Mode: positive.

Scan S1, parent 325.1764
83.0848 ... 38
124.0758 ... 32
126.0915 ... 82 <C7H12NO+>
136.0761 ... 426 <C8H10NO+>
137.0781 ... 40
164.0710 ... 999 <C9H10NO2+>
165.0738 ... 77
182.0818 ... 156 <C9H12NO3+>
323.1481 ... 76
Ion formula probably C16H25N2O5+. This spectrum alone may not be enough to confirm it. Confidence 0.72. RT = 3.2 min

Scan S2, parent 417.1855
107.0502 ... 804 <C7H7O+>
108.0536 ... 72
130.0665 ... 311 <C9H8N+>
144.0823 ... 45 <C10H10N+>
146.0620 ... 163
188.0728 ... 999
189.0764 ... 123
200.0733 ... 41
205.0997 ... 38
234.0939 ... 174
234.1520 ... 68
248.1102 ... 44
294.1163 ... 473
295.1200 ... 84
Ion C25H25N2O4+, likely [M+H]+ of C25H24N2O4; structure open. Confidence 0.99. RT = 3.8 min

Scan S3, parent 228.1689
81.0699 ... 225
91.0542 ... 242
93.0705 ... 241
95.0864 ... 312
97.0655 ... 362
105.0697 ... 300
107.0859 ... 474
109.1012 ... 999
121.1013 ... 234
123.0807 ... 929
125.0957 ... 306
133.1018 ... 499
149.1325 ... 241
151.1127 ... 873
Small ions: 107.0859 C8H11+, 93.0705 C7H9+. RT = 3.4 min

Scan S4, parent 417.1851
107.0501 ... 741 <C7H7O+>
108.0535 ... 58
130.0664 ... 348 <C9H8N+>
144.0826 ... 48
146.0614 ... 150 <C9H8NO+>
188.0730 ... 999
189.0760 ... 144
205.1001 ... 43 <C16H13+>
234.0940 ... 155
235.0977 ... 36
236.1091 ... 36
248.1099 ... 42
294.1159 ... 534
295.1194 ... 112
Ion C25H25N2O4+, likely [M+H]+ of C25H24N2O4; structure open. Confidence 0.99. RT = 3.8 min

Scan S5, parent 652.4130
89.0599 ... 540 <C4H9O2+>
133.0866 ... 999 <C6H13O3+>
177.1123 ... 390 <C8H17O4+>
180.1033 ... 243 <C10H14NO2+>
263.0826 ... 209
307.1534 ... 179 <C17H23O5+>
337.1069 ... 812
338.1114 ... 152
341.1620 ... 159
415.1683 ... 138
461.1945 ... 138
465.1895 ... 299
635.3857 ... 174 <C28H59O15+>
652.4082 ... 143 <C28H62NO15+ (precursor)>
Ion formula probably C28H62NO15+. Confidence 0.74. RT = 3.5 min

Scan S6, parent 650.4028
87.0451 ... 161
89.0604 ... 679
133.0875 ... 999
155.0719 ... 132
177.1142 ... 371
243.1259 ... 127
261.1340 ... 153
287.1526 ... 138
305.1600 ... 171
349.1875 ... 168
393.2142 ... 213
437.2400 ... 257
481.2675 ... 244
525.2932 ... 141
Small ions: 89.0604 C4H9O2+, 87.0451 C4H7O2+. Possible markers: 89.0604 (polyethylene glycol unit). RT = 3.9 min

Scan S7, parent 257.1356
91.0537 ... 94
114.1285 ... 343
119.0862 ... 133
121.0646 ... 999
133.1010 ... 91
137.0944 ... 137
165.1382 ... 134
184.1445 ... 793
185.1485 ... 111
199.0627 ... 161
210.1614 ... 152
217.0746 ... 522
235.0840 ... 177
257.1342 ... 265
Small ions: 114.1285 C7H16N+. RT = 3.0 min

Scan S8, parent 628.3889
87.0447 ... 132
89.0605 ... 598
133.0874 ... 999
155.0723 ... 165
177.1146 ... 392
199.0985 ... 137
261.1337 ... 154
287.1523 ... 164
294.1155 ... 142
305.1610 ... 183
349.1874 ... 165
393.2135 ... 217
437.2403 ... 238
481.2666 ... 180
Small ions: 89.0605 C4H9O2+, 87.0447 C4H7O2+. Possible markers: 89.0605 (polyethylene glycol unit). RT = 3.8 min

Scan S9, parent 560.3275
87.0446 ... 258 <C4H7O2+>
89.0598 ... 556 <C4H9O2+>
99.0437 ... 181 <C5H7O2+>
111.0442 ... 329 <C6H7O2+>
133.0863 ... 999 <C6H13O3+>
155.0705 ... 439 <C8H11O3+>
177.1124 ... 267 <C8H17O4+>
181.0508 ... 191 <C9H9O4+>
215.1397 ... 553
291.1197 ... 349
305.1587 ... 159 <C14H25O7+>
312.1917 ... 886
313.1954 ... 157
543.3015 ... 503 <C24H47O13+>
Ion formula probably C24H50NO13+. Confidence 0.80. RT = 3.2 min

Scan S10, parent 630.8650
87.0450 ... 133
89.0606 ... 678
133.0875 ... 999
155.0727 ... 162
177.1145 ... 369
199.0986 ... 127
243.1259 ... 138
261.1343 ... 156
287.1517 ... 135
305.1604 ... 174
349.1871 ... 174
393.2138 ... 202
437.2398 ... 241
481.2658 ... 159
Small ions: 89.0606 C4H9O2+, 87.0450 C4H7O2+. Possible markers: 89.0606 (polyethylene glycol unit). RT = 3.8 min

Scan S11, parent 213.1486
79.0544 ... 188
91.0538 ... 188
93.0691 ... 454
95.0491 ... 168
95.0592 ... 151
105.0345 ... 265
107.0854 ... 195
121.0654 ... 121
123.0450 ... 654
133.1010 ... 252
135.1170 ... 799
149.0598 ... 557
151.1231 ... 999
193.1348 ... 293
Ion formula probably C12H21O3+. Some main peaks are unassigned, so the spectrum may be mixed. RT = 3.0 min

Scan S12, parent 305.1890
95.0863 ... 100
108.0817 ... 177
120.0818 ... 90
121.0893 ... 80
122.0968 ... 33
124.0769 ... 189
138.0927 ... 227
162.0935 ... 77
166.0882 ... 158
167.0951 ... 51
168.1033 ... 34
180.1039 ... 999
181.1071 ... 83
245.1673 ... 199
The ion is C17H25N2O3+. Some main peaks are unassigned, so the spectrum may be mixed. RT = 3.7 min

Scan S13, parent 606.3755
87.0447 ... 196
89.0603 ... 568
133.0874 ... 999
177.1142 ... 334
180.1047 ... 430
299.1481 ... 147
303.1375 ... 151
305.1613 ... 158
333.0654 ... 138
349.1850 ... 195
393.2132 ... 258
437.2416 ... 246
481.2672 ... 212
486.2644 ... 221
Small ions: 89.0603 C4H9O2+, 87.0447 C4H7O2+. Possible markers: 89.0603 (polyethylene glycol unit). RT = 3.8 min

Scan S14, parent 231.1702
69.0703 ... 71 <C5H9+>
70.0646 ... 71 <C4H8N+>
72.0798 ... 80 <C4H10N+>
86.0964 ... 999 <C5H12N+>
91.0533 ... 79 <C7H7+>
105.0299 ... 101 <C2H5N2O3+>
105.0689 ... 88 <C8H9+>
107.0849 ... 154 <C8H11+>
133.1012 ... 170 <C10H13+>
146.0703 ... 106
150.0640 ... 100
188.1151 ... 103
214.1316 ... 142
215.0243 ... 149
Ion C11H23N2O3+, likely [M+H]+ of C11H22N2O3; structure open. Likely class: Carboxylic acids and derivatives. Confidence 0.78. RT = 2.9 min

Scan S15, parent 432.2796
87.0441 ... 133 <C4H7O2+>
89.0593 ... 991 <C4H9O2+ (piece *CCOCCO)>
107.0491 ... 176 <C7H7O+>
123.0442 ... 155 <C7H7O2+>
133.0861 ... 999 <C6H13O3+ (piece *CCOCCOCCO)>
134.0885 ... 66
155.0709 ... 172 <C8H11O3+>
177.1126 ... 329 <C8H17O4+ (piece *CCOCCOCCOCCO)>
183.0651 ... 273 <C9H11O4+>
186.1122 ... 71 <C9H16NO3+>
193.0860 ... 218 <C11H13O3+>
231.0536 ... 58
249.0646 ... 62
415.2522 ... 112 <C18H39O10+>
[M+NH4]+ of C18H38O10, probably Nonaethylene glycol, OCCOCCOCCOCCOCCOCCOCCOCCOCCO. Likely class: Organooxygen compounds. Confidence 0.72. RT = 3.0 min.
Possible structures for C18H38O10 [M+NH4]+ (probability): Nonaethylene glycol, OCCOCCOCCOCCOCCOCCOCCOCCOCCO: 0.72; other: 0.28

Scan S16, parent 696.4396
87.0445 ... 63 <C4H7O2+>
89.0600 ... 450 <C4H9O2+ (piece *CCOCCO)>
131.0706 ... 60 <C6H11O3+>
133.0867 ... 999 <C6H13O3+ (piece *CCOCCOCCO)>
134.0899 ... 77
175.0976 ... 78 <C8H15O4+>
177.1133 ... 466 <C8H17O4+ (piece *CCOCCOCCOCCO)>
178.1167 ... 48
221.1395 ... 115 <C10H21O5+ (piece *CCOCCOCCOCCOCCO)>
265.1664 ... 57 <C12H25O6+ (piece *CCOCCOCCOCCOCCOCCO)>
549.1581 ... 63
679.4124 ... 263 <C30H63O16+>
680.4162 ... 92
696.4399 ... 204 <C30H66NO16+ (precursor)>
[M+NH4]+ of C30H62O16, probably HO-PEG15-OH, OCCOCCOCCOCCOCCOCCOCCOCCOCCOCCOCCOCCOCCOCCOCCO. Likely class: Organooxygen compounds. Confidence 0.75. RT = 3.5 min.
Possible structures for C30H62O16 [M+NH4]+ (probability): HO-PEG15-OH, OCCOCCOCCOCCOCCOCCOCCOCCOCCOCCOCCOCCOCCOCCOCCO: 0.75; other: 0.25

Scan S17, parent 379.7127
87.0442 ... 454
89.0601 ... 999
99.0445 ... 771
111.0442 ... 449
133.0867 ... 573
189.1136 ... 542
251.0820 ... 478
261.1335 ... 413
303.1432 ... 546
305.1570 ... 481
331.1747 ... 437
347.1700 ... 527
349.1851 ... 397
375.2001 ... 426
Small ions: 89.0601 C4H9O2+, 87.0442 C4H7O2+. Possible markers: 89.0601 (polyethylene glycol unit). RT = 3.5 min

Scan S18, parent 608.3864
89.0598 ... 616 <C4H9O2+>
133.0865 ... 999 <C6H13O3+>
177.1134 ... 377 <C8H17O4+>
221.1397 ... 92 <C10H21O5+>
267.1582 ... 508 <C15H23O4+>
268.1616 ... 83
285.1321 ... 105 <C14H21O6+>
347.1587 ... 594
348.1616 ... 105
363.1250 ... 97
365.1405 ... 161
381.1331 ... 104
591.3597 ... 214 <C26H55O14+>
608.3852 ... 72 <C26H58NO14+ (precursor)>
Tentatively HO-PEG13-OH, OCCOCCOCCOCCOCCOCCOCCOCCOCCOCCOCCOCCOCCO (C26H54O14, [M+NH4]+). Likely class: Organooxygen compounds. Confidence 0.59. RT = 3.4 min.
Possible structures for C26H54O14 [M+NH4]+ (probability): HO-PEG13-OH, OCCOCCOCCOCCOCCOCCOCCOCCOCCOCCOCCOCCOCCO: 0.59; other: 0.41

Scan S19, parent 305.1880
108.0815 ... 57 <C7H10N+>
120.0809 ... 93 <C8H10N+>
121.0887 ... 74
124.0754 ... 67 <C7H10NO+>
126.0922 ... 50 <C7H12NO+>
138.0924 ... 139 <C8H12NO+>
162.0922 ... 62 <C10H12NO+>
166.0885 ... 74
180.1033 ... 999 <C10H14NO2+>
181.1071 ... 109
229.1367 ... 56
245.1665 ... 56 <C15H21N2O+>
257.1282 ... 90 <C15H17N2O2+>
289.1439 ... 81
The ion is C17H25N2O3+. A better scan would help confirm this. Confidence 0.92. RT = 3.6 min

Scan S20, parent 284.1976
82.0653 ... 105 <C5H8N+>
83.0857 ... 44 <C6H11+>
114.1278 ... 558 <C7H16N+>
121.0650 ... 999 <C8H9O+>
122.0682 ... 52
142.1238 ... 51 <C8H16NO+>
167.1192 ... 58 <C9H15N2O+>
181.0513 ... 41
184.1457 ... 43
185.1292 ... 201 <C9H17N2O2+>
187.1243 ... 71 <C12H15N2+>
241.1341 ... 66
266.1874 ... 159 <C14H24N3O2+>
284.1982 ... 429 <C14H26N3O3+ (precursor)>
Ion C14H26N3O3+, likely [M+H]+ of C14H25N3O3; structure open. A better scan would help confirm this. Confidence 0.83. RT = 3.3 min

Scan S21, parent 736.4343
87.0444 ... 141 <C4H7O2+>
89.0597 ... 423 <C4H9O2+>
99.0442 ... 144 <C5H7O2+>
111.0445 ... 135 <C6H7O2+>
131.0709 ... 106 <C6H11O3+>
133.0866 ... 999 <C6H13O3+>
155.0713 ... 327 <C8H11O3+>
173.0814 ... 104 <C8H13O4+>
177.1134 ... 433 <C8H17O4+>
199.0974 ... 113 <C10H15O4+>
305.1600 ... 102 <C14H25O7+>
719.4078 ... 560 <C32H63O17+>
720.4113 ... 249
736.4342 ... 312 <C32H66NO17+ (precursor)>
Ion formula probably C32H66NO17+. Confidence 0.56. RT = 3.5 min

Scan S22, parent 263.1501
79.0549 ... 107 <C6H7+>
81.0703 ... 231 <C6H9+>
83.0861 ... 369 <C6H11+>
97.1015 ... 749 <C7H13+>
107.0857 ... 354 <C8H11+>
123.0811 ... 147 <C8H11O+>
125.0963 ... 999 <C8H13O+>
135.0813 ... 169 <C9H11O+>
151.1129 ... 138 <C10H15O+>
153.0920 ... 131 <C9H13O2+>
164.1444 ... 654
171.1033 ... 238 <C9H15O3+>
189.1129 ... 346 <C9H17O4+>
227.1290 ... 265 <C12H19O4+>
Probably MG 9:1;O2, C12H22O6, as [M+H]+. A better scan would help confirm this. Confidence 0.71. RT = 3.4 min

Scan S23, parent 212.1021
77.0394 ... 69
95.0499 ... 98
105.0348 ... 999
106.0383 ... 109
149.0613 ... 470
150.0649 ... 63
Formula candidates: C9H14N3O3+ (100% of fragment height). The first would be C9H13N3O3 as [M+H]+. If C9H14N3O3+: fragments: 105.0348 C7H5O+, 95.0499 C6H7O+, 77.0394 C6H5+. RT = 3.7 min

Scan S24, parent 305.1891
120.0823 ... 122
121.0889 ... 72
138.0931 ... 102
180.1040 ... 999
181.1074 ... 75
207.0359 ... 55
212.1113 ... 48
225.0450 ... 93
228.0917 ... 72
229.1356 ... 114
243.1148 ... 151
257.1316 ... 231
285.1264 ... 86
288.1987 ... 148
Ion formula probably C17H25N2O3+. A better scan would help confirm this. Some main peaks are unassigned, so the spectrum may be mixed. RT = 3.9 min

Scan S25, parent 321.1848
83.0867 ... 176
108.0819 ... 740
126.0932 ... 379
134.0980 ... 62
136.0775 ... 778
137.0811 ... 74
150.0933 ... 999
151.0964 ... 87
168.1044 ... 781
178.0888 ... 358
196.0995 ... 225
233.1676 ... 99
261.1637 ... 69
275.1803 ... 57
Ion formula probably C17H25N2O4+. A better scan would help confirm this. Some main peaks are unassigned, so the spectrum may be mixed. RT = 3.9 min

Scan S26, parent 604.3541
89.0604 ... 696 <C4H9O2+>
133.0866 ... 946 <C6H13O3+>
155.0716 ... 398 <C8H11O3+>
177.1134 ... 480 <C8H17O4+>
249.1132 ... 665 <C14H17O4+>
250.1158 ... 593
267.1578 ... 999 <C15H23O4+>
291.1233 ... 572 <C16H19O5+>
307.1521 ... 414 <C17H23O5+>
323.1447 ... 407 <C24H19O+>
337.1085 ... 382
365.1353 ... 337
587.3298 ... 401 <C26H51O14+>
602.3138 ... 337
The ion is C26H54NO14+. A better scan would help confirm this. Confidence 0.95. RT = 3.3 min

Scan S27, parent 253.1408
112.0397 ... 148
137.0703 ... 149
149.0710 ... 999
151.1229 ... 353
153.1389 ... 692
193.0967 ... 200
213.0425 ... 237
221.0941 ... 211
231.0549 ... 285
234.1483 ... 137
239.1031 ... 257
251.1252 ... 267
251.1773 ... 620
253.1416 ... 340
Unassigned. RT = 3.0 min

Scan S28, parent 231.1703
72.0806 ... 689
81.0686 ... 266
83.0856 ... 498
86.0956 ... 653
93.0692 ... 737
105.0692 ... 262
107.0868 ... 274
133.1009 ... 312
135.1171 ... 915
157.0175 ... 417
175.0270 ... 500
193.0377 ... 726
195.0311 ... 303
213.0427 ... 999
Ion formula probably C11H23N2O3+. A better scan would help confirm this. RT = 3.0 min

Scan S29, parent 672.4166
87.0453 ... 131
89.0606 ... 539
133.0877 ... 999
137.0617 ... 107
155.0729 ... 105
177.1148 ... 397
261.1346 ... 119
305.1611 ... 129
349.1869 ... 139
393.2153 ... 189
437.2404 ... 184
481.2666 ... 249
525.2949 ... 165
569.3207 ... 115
Small ions: 89.0606 C4H9O2+, 87.0453 C4H7O2+. Possible markers: 89.0606 (polyethylene glycol unit). RT = 3.9 min

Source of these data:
Organism: Homo sapiens
Acquired on: impact
Extract: methanol-water (1:1)
Material: feces
Method: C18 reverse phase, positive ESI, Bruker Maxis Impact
Clinical group: type 1 diabetes
Project: SEED Grants - - Fecal
